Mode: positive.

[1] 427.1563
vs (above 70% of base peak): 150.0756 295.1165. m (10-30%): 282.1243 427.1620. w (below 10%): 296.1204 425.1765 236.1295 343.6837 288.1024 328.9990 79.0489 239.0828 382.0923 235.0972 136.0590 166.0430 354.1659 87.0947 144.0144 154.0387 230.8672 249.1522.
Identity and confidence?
Tentative composition C16H23N6O8+. Confidence 0.67. Elutes at 2.3 min.
Chance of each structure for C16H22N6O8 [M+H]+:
CC(O)C(NC(=O)N(C)c1ncnc2c1ncn2C1OC(CO)C(O)C1O)C(=O)O, p=0.38
CN(C(=O)NC1OCC(O)C1O)c1ncnc2c1ncn2C1OC(CO)C(O)C1O, p=0.14
CC(O)C(NC(=O)NCc1ncnc2c1ncn2C1OC(CO)C(O)C1O)C(=O)O, p=0.03
not listed, p=0.45

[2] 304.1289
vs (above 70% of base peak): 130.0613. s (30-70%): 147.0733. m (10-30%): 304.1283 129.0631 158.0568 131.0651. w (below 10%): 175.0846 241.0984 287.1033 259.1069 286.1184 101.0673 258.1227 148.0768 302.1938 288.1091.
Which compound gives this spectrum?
Peaks explained: 287.1033 C15H15N2O4+, 286.1184 C15H16N3O3+, 259.1069 C14H15N2O3+, 241.0984 C14H13N2O2+, 175.0846 C10H11N2O+, 130.0613 C4H8N3O2+. Tentatively indol-3-ylacetylglutamine, NC(=O)CCC(NC(=O)Cc1c[nH]c2ccccc12)C(=O)O (C15H17N3O4, [M+H]+). Likely class: Carboxylic acids and derivatives. Confidence 0.66. Elutes at 2.4 min.
Chance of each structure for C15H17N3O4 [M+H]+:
indol-3-ylacetylglutamine, NC(=O)CCC(NC(=O)Cc1c[nH]c2ccccc12)C(=O)O, p=0.66
NC(=O)CCC(NC(=O)Cc1cc2ccccc2[nH]1)C(=O)O, p=0.05
not listed, p=0.29

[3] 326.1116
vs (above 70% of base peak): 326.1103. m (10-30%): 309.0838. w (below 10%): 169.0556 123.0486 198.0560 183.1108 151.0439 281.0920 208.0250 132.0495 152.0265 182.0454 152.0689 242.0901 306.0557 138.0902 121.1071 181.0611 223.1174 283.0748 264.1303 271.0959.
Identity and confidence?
Mass differences fit NH3 to 309.0838. C15H17N3NaO4+; most likely C15H17N3O4 as [M+Na]+. No structure assigned. Another ion of the same compound would help confirm this. Confidence 0.86. Elutes at 2.4 min.

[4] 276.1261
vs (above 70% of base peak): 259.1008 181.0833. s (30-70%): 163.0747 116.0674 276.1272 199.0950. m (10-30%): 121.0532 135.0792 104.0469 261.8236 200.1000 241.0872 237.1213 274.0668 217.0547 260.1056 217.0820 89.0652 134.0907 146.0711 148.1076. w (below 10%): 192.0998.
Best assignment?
Mass differences fit H2O + NH3 to 241.0872. Composition C12H22NO4S+; not identified further. A better scan would help confirm this. Confidence 0.94. Elutes at 2.4 min.

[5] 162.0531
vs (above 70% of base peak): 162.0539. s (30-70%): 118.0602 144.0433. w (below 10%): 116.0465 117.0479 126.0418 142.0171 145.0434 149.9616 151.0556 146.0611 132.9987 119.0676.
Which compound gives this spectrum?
Mass differences fit CH2O2 to 116.0465. Tentative composition C9H8NO2+. A better scan would help confirm this. Elutes at 2.4 min.

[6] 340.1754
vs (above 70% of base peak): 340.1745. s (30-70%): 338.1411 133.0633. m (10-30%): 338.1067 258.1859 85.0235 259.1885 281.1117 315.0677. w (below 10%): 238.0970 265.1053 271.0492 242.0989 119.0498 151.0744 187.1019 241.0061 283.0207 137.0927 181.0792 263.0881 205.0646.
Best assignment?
Tentative composition C17H26NO6+. A better scan would help confirm this. Elutes at 2.4 min.

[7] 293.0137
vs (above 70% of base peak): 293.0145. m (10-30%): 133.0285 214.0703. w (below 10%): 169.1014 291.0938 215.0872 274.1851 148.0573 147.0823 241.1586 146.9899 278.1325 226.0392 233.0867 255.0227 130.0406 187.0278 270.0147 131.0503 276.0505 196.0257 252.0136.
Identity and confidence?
Composition C9H10N4NaO2S2+; not identified further. Another ion of the same compound would help confirm this. Elutes at 2.4 min.

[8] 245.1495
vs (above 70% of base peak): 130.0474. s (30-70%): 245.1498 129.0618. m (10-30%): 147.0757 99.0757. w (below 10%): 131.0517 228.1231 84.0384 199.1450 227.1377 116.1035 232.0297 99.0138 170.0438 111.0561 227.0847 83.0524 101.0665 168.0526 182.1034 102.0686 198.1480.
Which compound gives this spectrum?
Peaks explained: 228.1231 C11H18NO4+, 199.1450 C10H19N2O2+, 147.0757 C5H11N2O3+. Composition C11H21N2O4+; not identified further. Some main peaks are unassigned, so the spectrum may be mixed. Elutes at 2.4 min.

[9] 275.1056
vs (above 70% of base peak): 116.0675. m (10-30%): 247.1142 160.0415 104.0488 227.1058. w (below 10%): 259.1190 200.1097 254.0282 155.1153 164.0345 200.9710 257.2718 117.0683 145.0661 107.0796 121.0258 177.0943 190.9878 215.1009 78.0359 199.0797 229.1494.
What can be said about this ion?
Composition C11H19N2O4S+; not identified further. A better scan would help confirm this. Some main peaks are unassigned, so the spectrum may be mixed. Elutes at 2.4 min.

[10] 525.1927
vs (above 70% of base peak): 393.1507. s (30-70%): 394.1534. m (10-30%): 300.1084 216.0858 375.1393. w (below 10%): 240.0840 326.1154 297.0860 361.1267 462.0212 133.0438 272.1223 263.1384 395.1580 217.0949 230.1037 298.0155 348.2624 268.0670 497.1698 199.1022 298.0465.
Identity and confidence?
Mass differences fit C5H8O4 to 393.1507. Tentative composition C21H29N6O10+. A better scan would help confirm this. Confidence 0.72. Elutes at 2.4 min.
Chance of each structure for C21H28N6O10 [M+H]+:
COC(=O)NC(C(=O)OC)C(O)Cc1c(C)nc2n(C)c3c(ncn3C3OC(CO)C(O)C3O)c(=O)n12, p=0.25
COC(=O)NC(CCc1c(CO)nc2n(C)c3c(ncn3C3OC(CO)C(O)C3O)c(=O)n12)C(=O)OC (in silico), p=0.04
not listed, p=0.71

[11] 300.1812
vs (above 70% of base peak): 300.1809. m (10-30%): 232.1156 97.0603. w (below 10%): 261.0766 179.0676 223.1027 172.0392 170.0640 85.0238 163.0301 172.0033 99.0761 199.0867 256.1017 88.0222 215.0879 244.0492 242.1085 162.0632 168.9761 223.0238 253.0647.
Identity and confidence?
Tentative composition C15H26NO5+. Another ion of the same compound would help confirm this. Elutes at 2.3 min.

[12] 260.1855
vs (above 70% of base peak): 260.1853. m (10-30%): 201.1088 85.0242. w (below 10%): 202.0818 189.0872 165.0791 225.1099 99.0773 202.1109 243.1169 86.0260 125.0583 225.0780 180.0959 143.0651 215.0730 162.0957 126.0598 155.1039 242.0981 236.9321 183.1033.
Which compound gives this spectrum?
Tentative composition C13H26NO4+. Elutes at 2.5 min.

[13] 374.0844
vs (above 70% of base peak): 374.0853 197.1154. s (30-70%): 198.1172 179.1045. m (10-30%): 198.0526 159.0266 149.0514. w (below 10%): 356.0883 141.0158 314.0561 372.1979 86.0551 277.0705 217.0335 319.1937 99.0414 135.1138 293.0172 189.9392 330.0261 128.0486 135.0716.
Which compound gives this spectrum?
Mass differences fit C6H8O6 to 198.0526. Tentative composition C16H17NNaO8+. A better scan would help confirm this. Elutes at 2.4 min.

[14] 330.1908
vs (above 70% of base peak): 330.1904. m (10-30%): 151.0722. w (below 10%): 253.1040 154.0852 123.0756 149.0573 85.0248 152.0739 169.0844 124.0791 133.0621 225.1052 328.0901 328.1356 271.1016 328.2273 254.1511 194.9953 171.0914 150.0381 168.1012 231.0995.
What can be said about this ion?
Tentative composition C16H28NO6+. Another ion of the same compound would help confirm this. Elutes at 2.4 min.

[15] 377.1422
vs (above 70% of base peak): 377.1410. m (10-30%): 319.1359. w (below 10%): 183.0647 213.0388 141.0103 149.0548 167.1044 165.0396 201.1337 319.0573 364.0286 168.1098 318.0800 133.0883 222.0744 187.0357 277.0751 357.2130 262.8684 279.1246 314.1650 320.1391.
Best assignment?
Tentatively Riboflavin, Cc1cc2nc3c(=O)[nH]c(=O)nc-3n(CC(O)C(O)C(O)CO)c2cc1C (C17H20N4O6, [M+H]+). A better scan would help confirm this. Confidence 0.67. Elutes at 2.3 min.
Chance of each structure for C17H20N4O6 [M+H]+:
Riboflavin, Cc1cc2nc3c(=O)[nH]c(=O)nc-3n(CC(O)C(O)C(O)CO)c2cc1C, p=0.67
Cc1cc2nc3[nH]c(=O)n(CC(O)C(O)C(O)CO)c(=O)c3nc2cc1C, p=0.05
Cc1ccc2c(nc3c(=O)[nH]c(=O)nc-3n2CC(O)C(O)C(O)CO)c1C, p=0.04
not listed, p=0.24

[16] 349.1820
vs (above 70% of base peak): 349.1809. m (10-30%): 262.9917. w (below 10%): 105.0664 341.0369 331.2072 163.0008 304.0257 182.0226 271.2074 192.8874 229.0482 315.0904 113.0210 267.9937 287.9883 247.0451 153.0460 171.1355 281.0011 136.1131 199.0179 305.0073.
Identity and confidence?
Tentative composition C14H30NaO8+. Another ion of the same compound would help confirm this. Elutes at 2.3 min.

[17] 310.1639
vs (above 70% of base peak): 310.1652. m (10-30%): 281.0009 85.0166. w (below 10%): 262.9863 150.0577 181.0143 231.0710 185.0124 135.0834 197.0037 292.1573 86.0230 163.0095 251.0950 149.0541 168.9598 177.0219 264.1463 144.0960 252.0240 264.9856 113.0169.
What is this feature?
Tentative composition C16H24NO5+. A better scan would help confirm this. Elutes at 2.3 min.

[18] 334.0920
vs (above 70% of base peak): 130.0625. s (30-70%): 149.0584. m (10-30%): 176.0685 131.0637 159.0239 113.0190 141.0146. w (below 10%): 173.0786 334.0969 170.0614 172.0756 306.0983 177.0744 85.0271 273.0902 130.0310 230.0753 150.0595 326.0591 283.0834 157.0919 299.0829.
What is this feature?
Fragments: 306.0983 C15H16NO6+, 176.0685 C10H10NO2+, 172.0756 C11H10NO+, 149.0584 C9H9O2+, 85.0271 C4H5O2+. Tentative composition C16H16NO7+. Confidence 0.59. Elutes at 2.4 min.

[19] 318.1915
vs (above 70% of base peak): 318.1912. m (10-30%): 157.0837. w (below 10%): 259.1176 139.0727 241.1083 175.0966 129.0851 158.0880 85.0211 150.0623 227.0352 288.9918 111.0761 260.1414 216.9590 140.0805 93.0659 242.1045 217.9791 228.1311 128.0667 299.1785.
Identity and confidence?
Mass differences fit C3H9N to 259.1176. Tentative composition C15H28NO6+. A better scan would help confirm this. Confidence 0.86. Elutes at 2.3 min.

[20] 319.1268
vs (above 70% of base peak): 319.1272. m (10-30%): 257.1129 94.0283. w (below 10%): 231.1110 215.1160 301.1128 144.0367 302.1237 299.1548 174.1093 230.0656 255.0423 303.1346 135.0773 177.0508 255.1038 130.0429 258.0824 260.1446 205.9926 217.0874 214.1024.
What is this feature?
Mass differences fit H2O to 301.1128. Tentative composition C14H20N2NaO5+. A better scan would help confirm this. Confidence 0.73. Elutes at 2.4 min.

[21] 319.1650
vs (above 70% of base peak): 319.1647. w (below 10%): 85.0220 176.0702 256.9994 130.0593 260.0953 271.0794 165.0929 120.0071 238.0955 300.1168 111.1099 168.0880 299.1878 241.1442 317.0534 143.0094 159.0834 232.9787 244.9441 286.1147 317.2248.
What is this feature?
Tentative composition C17H23N2O4+. A better scan would help confirm this. Elutes at 2.5 min.

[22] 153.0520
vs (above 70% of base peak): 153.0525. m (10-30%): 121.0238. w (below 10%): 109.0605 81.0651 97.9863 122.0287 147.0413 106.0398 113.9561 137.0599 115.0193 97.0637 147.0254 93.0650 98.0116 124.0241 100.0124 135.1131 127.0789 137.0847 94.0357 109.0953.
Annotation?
Tentative composition C6H10NaO3+. A better scan would help confirm this. Elutes at 2.3 min.

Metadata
Organism: Homo sapiens
Mass spectrometer: maXis
Study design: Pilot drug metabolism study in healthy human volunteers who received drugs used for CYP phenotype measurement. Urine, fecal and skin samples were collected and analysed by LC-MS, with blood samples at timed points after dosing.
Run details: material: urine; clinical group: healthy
Project: DrugMetabolism
MassIVE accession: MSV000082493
